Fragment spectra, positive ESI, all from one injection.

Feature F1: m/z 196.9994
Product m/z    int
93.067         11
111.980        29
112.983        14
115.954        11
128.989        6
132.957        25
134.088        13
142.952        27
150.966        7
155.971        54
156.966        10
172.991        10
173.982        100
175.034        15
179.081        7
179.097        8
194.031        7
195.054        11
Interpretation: Likely inorganic or metal-containing ion. tR 4.2 min.

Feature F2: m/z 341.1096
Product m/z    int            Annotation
128.062        6              C10H8+•
174.047        6
183.061        11             C7H12NaO4+
231.004        7
243.049        7
249.080        9
257.050        7              C11H10N2NaO4+ (loss of C5H8O)
282.954        11
292.955        9
294.034        6
298.099        8
301.038        6
310.159        9
321.131        7
323.097        63             C16H16N2NaO4+ (loss of H2O)
324.108        8              C16H17N2NaO4+•
339.182        9
341.109        100            C16H18N2NaO5+ precursor
Interpretation: Ion C16H18N2NaO5+, likely [M+Na]+ of C16H18N2O5; structure open. Another ion of the same compound would help confirm this. tR 4.6 min.

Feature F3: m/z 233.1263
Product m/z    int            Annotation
130.061        7
132.081        8
143.070        14
143.999        6
144.075        7
146.020        7
147.960        11
159.091        43             C10H11N2+ (loss of C3H6O2)
160.103        9
171.140        13
174.088        10
175.094        7
188.002        12
192.079        9
195.011        7
210.933        6
216.101        100            C13H14NO2+ (loss of NH3)
233.128        22             C13H17N2O2+ precursor
Interpretation: Tentatively Tryptophan ethyl ester, CCOC(=O)C(N)Cc1c[nH]c2ccccc12 or a related isomer (C13H16N2O2, [M+H]+). tR 4.4 min.
Possible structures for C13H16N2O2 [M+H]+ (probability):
- Tryptophan ethyl ester, CCOC(=O)C(N)Cc1c[nH]c2ccccc12 0.34
- ethyl 2-amino-3-(1H-indol-4-yl)propanoate, CCOC(=O)C(N)Cc1cccc2[nH]ccc12 0.03
- something else 0.63

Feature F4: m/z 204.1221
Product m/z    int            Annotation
86.097         31             C5H12N+
87.099         18
124.995        7
132.103        16
138.043        7
143.995        8
157.034        6
158.116        100            C8H16NO2+ (loss of CH2O2)
159.009        5
159.125        6
162.978        6
163.974        6
180.999        5
181.989        8
186.111        41             C9H16NO3+ (loss of H2O)
187.110        5
193.052        6
204.120        64             C9H18NO4+ precursor
Interpretation: Tentative composition C9H18NO4+. A better scan would help confirm this. tR 4.2 min.

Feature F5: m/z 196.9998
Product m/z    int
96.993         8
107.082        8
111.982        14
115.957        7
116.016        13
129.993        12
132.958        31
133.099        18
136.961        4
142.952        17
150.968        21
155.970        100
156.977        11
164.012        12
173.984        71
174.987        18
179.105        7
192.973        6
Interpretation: Likely inorganic or metal-containing ion. tR 4.2 min.

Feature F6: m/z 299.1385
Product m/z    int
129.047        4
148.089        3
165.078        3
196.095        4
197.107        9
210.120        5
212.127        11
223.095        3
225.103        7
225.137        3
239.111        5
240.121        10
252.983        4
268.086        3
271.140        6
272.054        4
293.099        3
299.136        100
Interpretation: Ion C17H19N2O3+, likely [M+H]+ of C17H18N2O3; structure open. tR 4.5 min.

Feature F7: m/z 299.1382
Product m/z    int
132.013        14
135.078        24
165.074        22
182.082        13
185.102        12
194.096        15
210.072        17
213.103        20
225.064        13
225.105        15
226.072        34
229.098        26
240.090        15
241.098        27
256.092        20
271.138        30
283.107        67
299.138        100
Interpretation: Ion C17H19N2O3+, likely [M+H]+ of C17H18N2O3; structure open. tR 4.6 min.

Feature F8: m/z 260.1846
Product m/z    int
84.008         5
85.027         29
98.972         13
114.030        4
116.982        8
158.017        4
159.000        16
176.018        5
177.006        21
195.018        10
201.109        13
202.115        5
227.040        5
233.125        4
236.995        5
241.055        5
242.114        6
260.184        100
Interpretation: Tentative composition C13H26NO4+. tR 4.3 min.

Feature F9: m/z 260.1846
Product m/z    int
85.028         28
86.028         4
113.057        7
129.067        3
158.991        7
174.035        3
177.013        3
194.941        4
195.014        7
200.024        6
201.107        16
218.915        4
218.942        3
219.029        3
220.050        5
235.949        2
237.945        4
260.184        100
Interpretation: Tentative composition C13H26NO4+. tR 4.2 min.

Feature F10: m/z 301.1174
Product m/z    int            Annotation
107.043        10
129.057        21             C9H7N+•
166.077        23             C13H10+•
210.069        11
211.117        14
212.127        11
225.066        12             C13H9N2O2+ (loss of C3H8O2)
226.072        34             C13H10N2O2+•
227.116        16             C14H15N2O+ (loss of C2H2O3)
241.095        20             C14H13N2O2+ (loss of C2H4O2)
242.103        15             C14H14N2O2+•
253.094        12             C15H13N2O2+ (loss of CH4O2)
255.111        33             C15H15N2O2+ (loss of CH2O2)
256.093        25             C15H14NO3+ (loss of CH3NO)
257.106        12
283.103        27
284.110        26
299.137        100
Interpretation: Ion C16H17N2O4+, likely [M+H]+ of C16H16N2O4; structure open. tR 4.6 min.

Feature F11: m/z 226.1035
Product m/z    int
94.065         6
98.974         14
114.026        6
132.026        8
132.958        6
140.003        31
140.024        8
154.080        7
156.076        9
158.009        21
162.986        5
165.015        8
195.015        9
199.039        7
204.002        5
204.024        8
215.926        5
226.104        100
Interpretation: Ion formula C9H17NNaO4+; adduct and structure open. Another ion of the same compound would help confirm this. tR 4.2 min.

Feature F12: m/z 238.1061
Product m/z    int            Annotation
98.971         7
107.050        4
113.149        6
120.080        89             C8H10N+
121.085        8
131.084        4
148.984        4
149.061        4
166.086        26             C9H12NO2+ (loss of C3H4O2)
177.155        4
192.100        100            C11H14NO2+ (loss of CH2O2)
193.107        12             C11H15NO2+•
197.976        4
198.038        5
220.097        13
227.020        4
232.123        4
238.104        78             C12H16NO4+ precursor
Interpretation: Tentatively N-lactoyl-phenylalanine, CC(O)C(=O)NC(Cc1ccccc1)C(=O)O (C12H15NO4, [M+H]+). Class: Carboxylic acids and derivatives. tR 4.4 min.
Possible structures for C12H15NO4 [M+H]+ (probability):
- N-lactoyl-phenylalanine, CC(O)C(=O)NC(Cc1ccccc1)C(=O)O 0.59
- 3-hydroxypropionyl phenylalanine, O=C(CCO)NC(Cc1ccccc1)C(=O)O 0.07
- something else 0.34

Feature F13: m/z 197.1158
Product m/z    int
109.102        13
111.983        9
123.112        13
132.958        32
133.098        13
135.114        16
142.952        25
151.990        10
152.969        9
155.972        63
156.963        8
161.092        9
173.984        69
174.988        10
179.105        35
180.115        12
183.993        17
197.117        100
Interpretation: Ion formula C11H17O3+; adduct and structure open. Some main peaks are unassigned, so the spectrum may be mixed. tR 4.5 min.

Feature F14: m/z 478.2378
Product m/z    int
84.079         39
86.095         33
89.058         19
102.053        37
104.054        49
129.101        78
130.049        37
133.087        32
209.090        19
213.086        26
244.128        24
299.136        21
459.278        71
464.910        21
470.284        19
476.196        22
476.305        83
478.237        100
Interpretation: Fragments with one fitting formula: 130.049 C5H8NO3+, 102.053 C4H8NO2+, 89.058 C4H9O2+, 86.095 C5H12N+. Possible markers: 89.058 (polyethylene glycol unit), 86.095 (leucine or isoleucine immonium). tR 4.2 min.

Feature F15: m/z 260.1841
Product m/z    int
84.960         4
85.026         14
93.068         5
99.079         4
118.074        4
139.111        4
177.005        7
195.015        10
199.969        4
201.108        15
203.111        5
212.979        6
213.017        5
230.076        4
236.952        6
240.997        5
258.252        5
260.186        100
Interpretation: Tentative composition C13H26NO4+. A better scan would help confirm this. tR 4.2 min.

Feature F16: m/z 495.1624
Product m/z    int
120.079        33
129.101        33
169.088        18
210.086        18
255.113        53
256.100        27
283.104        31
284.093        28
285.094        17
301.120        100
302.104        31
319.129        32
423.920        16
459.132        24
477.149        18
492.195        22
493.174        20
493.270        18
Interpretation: Neutral losses: H2O to 477.149, C6H8O6 to 319.129. tR 4.5 min.

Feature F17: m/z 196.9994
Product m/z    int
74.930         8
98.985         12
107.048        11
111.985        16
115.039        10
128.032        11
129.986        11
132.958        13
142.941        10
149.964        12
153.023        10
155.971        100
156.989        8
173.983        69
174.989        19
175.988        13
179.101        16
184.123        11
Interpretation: Likely inorganic or metal-containing ion. A better scan would help confirm this. tR 4.4 min.

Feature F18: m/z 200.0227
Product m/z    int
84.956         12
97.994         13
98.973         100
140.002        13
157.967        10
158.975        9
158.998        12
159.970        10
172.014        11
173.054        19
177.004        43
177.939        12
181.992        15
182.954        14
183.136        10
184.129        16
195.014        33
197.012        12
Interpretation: Likely calcium adduct ion: CaC6H10NO4+. A better scan would help confirm this. tR 4.5 min.

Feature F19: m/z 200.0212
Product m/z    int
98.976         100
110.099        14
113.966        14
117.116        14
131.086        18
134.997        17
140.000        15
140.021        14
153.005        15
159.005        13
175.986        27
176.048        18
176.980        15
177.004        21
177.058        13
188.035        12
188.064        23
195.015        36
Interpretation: Likely calcium adduct ion: CaC6H10NO4+. A better scan would help confirm this. tR 4.5 min.

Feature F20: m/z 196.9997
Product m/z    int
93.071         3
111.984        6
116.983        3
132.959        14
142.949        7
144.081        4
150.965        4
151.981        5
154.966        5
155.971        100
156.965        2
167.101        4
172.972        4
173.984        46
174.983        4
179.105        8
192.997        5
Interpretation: Likely inorganic or metal-containing ion. tR 4.3 min.

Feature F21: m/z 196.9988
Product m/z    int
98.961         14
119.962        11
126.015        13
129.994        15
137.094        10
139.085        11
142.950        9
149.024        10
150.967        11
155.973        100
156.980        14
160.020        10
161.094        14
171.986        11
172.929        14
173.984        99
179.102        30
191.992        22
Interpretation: Likely inorganic or metal-containing ion. A better scan would help confirm this. tR 4.3 min.

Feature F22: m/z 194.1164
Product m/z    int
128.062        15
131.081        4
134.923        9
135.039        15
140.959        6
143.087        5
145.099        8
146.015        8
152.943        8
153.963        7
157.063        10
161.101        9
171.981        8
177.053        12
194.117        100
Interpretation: Tentative composition C11H16NO2+. A better scan would help confirm this. tR 4.5 min.

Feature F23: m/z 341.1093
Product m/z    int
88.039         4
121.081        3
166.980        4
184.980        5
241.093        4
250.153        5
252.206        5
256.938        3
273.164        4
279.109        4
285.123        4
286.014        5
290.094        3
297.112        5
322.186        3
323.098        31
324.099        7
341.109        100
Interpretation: Ion formula C16H18N2NaO5+; adduct and structure open. Another ion of the same compound would help confirm this. tR 4.6 min.

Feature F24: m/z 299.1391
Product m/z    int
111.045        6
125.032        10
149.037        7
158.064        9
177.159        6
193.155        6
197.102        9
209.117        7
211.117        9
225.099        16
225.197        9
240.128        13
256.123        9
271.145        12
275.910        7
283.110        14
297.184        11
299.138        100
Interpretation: Tentative composition C17H19N2O3+. A better scan would help confirm this. tR 4.5 min.

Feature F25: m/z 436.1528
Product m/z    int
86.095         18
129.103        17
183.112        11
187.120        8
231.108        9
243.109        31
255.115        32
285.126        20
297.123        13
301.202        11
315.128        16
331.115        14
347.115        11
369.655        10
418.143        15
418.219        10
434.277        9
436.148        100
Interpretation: Fragments with one fitting formula: 86.095 C5H12N+. Possible markers: 86.095 (leucine or isoleucine immonium). tR 4.5 min.

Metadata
Species: Mus musculus
MS platform: Bruker impact HD (Q-TOF)
Preparation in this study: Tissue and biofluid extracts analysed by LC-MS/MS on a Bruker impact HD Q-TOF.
This injection: time: embryonic day 17.5
Project: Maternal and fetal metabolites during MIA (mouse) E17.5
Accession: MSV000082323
